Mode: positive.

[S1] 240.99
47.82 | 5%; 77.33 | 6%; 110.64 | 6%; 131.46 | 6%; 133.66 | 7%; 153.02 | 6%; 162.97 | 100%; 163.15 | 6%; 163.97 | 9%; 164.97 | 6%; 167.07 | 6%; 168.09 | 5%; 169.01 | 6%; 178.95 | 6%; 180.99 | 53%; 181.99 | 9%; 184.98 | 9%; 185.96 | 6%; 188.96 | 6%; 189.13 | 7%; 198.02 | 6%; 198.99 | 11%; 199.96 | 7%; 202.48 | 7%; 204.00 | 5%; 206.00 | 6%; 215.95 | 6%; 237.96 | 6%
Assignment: Likely inorganic or metal-containing ion. A better scan would help confirm this. RT 1.6 min.

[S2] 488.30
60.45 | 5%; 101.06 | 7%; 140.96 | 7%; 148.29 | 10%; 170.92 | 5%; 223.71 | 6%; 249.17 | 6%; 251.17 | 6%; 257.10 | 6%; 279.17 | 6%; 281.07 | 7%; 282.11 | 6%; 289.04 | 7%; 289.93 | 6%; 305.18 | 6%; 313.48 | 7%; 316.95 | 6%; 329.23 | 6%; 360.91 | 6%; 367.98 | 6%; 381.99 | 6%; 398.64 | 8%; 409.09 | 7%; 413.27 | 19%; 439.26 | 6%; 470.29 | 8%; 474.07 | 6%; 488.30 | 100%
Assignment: Tentative composition C26H43NNaO6+. A better scan would help confirm this. RT 3.0 min.

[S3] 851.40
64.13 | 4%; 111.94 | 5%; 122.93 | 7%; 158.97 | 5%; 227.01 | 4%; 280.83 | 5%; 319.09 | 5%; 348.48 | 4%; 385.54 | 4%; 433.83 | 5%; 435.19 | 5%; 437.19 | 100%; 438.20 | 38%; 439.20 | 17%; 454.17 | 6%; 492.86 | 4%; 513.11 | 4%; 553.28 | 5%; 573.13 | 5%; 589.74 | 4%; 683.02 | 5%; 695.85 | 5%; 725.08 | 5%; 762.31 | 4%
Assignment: Tentative composition C48H60NaO12+. A better scan would help confirm this. RT 3.8 min.

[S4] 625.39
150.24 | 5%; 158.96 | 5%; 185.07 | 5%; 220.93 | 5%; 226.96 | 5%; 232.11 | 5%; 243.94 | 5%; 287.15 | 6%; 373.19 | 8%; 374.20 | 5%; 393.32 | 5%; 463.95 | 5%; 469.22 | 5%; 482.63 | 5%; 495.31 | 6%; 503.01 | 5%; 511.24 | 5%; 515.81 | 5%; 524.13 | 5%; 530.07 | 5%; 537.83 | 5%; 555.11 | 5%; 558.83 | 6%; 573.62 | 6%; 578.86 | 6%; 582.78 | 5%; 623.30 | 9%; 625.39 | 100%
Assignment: The ion is C32H58NaO10+. This ion alone may not settle the call. RT 5.3 min.

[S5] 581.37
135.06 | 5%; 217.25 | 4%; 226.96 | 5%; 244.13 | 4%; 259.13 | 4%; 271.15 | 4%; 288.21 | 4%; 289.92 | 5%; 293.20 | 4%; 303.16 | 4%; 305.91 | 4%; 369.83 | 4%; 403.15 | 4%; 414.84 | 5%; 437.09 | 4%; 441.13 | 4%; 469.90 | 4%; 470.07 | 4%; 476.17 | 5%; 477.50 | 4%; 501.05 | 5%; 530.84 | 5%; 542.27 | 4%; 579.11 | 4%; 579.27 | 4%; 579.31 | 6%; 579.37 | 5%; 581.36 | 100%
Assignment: The ion is C30H54NaO9+. This ion alone may not settle the call. RT 5.4 min.

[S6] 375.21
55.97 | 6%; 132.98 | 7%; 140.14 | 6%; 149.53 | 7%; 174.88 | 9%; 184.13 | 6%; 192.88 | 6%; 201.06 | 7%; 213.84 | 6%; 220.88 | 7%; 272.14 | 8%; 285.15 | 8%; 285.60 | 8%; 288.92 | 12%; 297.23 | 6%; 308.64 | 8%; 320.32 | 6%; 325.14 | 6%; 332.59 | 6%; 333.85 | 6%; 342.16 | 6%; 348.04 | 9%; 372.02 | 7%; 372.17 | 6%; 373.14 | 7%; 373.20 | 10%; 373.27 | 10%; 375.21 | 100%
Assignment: Tentative composition C20H32NaO5+. A better scan would help confirm this. RT 5.4 min.

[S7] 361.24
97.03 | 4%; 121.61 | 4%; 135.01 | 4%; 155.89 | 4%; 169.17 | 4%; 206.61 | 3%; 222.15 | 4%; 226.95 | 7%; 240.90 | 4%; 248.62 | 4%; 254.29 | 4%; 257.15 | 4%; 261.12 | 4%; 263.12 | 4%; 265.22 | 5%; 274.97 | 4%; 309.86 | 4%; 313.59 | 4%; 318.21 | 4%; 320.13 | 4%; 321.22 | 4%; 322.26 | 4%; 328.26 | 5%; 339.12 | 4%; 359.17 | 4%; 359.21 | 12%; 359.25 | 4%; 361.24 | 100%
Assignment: Tentative composition C22H33O4+. A better scan would help confirm this. RT 5.5 min.

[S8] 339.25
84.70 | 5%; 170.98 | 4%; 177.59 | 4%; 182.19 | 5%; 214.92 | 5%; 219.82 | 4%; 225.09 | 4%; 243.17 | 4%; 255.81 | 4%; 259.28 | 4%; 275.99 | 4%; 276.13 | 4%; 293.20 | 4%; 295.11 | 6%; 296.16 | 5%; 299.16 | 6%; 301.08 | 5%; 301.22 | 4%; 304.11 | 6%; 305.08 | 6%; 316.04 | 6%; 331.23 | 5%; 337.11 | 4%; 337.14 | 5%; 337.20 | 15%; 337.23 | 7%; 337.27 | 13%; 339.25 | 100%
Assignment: The ion is C20H35O4+. A better scan would help confirm this. RT 5.6 min.

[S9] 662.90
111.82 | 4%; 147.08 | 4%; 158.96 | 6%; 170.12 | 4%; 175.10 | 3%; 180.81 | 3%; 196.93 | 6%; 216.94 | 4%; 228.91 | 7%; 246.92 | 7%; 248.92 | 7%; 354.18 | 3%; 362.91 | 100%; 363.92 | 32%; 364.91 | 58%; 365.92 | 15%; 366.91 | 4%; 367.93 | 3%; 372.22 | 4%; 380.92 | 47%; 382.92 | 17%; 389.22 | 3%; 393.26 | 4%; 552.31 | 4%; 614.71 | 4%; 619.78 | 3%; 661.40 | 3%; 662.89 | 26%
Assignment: Likely inorganic or metal-containing ion. A better scan would help confirm this. RT 6.0 min.

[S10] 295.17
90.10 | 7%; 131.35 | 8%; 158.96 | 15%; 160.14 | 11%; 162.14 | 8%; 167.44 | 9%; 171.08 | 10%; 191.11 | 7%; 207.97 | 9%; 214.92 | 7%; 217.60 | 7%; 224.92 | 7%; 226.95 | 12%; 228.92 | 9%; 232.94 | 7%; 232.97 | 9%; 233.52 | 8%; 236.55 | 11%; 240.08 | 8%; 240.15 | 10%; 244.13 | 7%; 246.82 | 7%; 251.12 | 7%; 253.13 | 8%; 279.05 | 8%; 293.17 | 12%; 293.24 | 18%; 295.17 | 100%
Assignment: Tentative composition C18H24NaO2+. This ion alone may not settle the call. RT 6.0 min.

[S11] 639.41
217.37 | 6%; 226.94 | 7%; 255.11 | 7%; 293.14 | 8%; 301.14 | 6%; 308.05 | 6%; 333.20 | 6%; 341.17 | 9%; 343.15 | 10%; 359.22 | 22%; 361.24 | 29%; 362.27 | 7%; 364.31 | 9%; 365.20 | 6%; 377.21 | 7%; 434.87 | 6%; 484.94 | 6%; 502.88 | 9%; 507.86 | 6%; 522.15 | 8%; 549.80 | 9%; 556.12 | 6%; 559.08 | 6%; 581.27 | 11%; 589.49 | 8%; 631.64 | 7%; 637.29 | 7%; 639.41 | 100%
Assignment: Tentative composition C33H60NaO10+. This ion alone may not settle the call. RT 6.1 min.

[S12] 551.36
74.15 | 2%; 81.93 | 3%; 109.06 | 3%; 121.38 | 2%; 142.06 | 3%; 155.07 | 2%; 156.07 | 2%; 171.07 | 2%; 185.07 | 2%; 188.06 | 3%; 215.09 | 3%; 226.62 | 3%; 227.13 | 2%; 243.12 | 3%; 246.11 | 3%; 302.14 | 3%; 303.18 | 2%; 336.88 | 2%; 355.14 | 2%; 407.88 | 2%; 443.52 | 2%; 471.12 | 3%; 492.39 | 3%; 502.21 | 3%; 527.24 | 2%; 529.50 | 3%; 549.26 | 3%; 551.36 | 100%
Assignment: Tentative composition C29H52NaO8+. This ion alone may not settle the call. RT 6.3 min.

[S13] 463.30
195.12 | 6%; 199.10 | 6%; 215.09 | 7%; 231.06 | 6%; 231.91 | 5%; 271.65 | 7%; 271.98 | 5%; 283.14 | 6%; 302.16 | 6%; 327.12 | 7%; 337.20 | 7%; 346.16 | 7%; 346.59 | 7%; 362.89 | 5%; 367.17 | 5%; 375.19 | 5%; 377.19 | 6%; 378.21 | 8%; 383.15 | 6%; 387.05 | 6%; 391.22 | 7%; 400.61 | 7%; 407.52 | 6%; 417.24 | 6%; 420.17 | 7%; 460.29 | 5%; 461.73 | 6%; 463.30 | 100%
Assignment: The ion is C25H44NaO6+. This ion alone may not settle the call. RT 6.4 min.

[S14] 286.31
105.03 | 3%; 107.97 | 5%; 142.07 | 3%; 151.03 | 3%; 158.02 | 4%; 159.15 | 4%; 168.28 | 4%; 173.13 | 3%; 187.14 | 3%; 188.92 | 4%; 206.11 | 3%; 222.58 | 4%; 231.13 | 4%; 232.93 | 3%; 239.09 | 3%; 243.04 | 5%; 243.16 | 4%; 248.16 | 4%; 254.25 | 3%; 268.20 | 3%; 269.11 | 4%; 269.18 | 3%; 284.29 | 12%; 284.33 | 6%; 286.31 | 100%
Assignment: Tentative composition C18H40NO+. A better scan would help confirm this. RT 6.6 min.

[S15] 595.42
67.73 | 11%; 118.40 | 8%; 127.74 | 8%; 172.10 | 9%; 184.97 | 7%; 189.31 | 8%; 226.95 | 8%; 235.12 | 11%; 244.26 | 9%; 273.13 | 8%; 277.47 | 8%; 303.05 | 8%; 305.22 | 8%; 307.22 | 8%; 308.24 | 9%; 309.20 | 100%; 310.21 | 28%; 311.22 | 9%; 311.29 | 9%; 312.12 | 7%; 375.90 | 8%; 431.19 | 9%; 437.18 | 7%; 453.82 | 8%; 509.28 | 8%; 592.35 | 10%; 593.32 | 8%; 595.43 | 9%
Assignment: Tentative composition C32H60NaO8+. A better scan would help confirm this. RT 6.9 min.

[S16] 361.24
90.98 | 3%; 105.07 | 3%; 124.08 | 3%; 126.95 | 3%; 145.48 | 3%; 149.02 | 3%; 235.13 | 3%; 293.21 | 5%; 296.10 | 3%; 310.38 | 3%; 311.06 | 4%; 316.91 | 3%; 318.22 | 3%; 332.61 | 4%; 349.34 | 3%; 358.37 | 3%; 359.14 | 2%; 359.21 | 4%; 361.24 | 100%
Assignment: Tentative composition C20H34NaO4+. A better scan would help confirm this. RT 7.4 min.

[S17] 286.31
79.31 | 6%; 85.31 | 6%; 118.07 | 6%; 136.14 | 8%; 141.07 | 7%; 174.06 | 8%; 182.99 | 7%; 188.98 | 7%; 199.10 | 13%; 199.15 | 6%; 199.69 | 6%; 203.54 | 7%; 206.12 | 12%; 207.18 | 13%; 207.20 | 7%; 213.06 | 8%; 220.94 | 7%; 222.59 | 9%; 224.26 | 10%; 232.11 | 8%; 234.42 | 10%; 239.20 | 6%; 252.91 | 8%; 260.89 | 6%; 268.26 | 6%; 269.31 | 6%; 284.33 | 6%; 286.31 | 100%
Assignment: The ion is C18H40NO+. A better scan would help confirm this. RT 7.7 min.

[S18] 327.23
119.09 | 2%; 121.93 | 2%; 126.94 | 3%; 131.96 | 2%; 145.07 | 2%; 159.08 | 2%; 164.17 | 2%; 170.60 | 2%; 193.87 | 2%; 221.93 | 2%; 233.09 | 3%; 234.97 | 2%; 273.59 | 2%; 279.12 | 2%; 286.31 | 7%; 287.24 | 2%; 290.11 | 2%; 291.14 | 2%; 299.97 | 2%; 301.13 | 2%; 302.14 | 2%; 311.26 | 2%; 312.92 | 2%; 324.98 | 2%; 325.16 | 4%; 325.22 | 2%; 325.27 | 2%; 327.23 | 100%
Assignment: Tentative composition C20H32NaO2+. This ion alone may not settle the call. RT 8.1 min.

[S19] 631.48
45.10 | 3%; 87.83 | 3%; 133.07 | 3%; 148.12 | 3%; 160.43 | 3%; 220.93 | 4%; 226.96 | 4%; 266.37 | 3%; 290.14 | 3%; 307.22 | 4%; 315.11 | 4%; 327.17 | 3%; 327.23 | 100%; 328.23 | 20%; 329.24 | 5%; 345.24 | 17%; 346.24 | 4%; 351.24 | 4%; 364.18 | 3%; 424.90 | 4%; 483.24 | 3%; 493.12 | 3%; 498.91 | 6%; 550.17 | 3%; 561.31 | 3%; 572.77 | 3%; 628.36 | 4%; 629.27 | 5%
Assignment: Tentative composition C40H64NaO4+. A better scan would help confirm this. RT 8.1 min.

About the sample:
Source: Cyanobacteria
Instrument: maXis
Study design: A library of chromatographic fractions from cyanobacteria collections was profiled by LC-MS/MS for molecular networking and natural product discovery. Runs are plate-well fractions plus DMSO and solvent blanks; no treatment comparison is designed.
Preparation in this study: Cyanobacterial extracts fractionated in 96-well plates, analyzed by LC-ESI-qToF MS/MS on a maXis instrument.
Sample: method: LC-ESI-qToF MS/MS, maXis
Study: Cyanobacteria
